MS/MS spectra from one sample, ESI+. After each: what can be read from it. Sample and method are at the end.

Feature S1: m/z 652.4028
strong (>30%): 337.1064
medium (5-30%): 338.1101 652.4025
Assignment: Candidate ion formulas, none certain: C42H54NO5+ (80% of fragment height). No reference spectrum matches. Retention time: 8.4 min.

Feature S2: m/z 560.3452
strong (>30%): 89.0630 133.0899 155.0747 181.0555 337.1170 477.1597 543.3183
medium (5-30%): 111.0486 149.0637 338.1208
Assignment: Precursor loses NH3 to 543.3183. No formula scored well. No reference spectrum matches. Retention time: 3.2 min.

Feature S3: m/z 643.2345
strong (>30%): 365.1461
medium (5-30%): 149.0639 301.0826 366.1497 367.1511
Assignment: No formula scored well. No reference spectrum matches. Retention time: 2.7 min.

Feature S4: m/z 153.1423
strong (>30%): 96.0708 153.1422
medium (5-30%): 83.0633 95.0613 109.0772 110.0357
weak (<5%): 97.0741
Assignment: No formula scored well. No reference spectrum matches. Retention time: 2.5 min.

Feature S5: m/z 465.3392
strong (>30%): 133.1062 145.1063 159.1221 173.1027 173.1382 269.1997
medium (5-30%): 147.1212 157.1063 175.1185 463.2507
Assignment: No formula scored well. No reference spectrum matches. Retention time: 4.4 min.

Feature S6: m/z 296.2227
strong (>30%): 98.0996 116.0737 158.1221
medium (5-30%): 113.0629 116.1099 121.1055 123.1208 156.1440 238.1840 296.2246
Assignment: No formula scored well. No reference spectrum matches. Retention time: 2.8 min.

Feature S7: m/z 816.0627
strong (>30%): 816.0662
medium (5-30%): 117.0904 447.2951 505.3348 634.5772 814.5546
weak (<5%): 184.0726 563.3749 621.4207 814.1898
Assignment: No formula scored well. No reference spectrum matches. Retention time: 9.8 min.

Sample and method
Source: Homo sapiens
MS platform: maXis
Preparation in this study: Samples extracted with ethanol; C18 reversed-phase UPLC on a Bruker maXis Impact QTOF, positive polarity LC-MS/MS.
Method: C18 RP-UPLC maXis Impact positive mode
Clinical group: healthy late preterm infant
Material: feces
Tags: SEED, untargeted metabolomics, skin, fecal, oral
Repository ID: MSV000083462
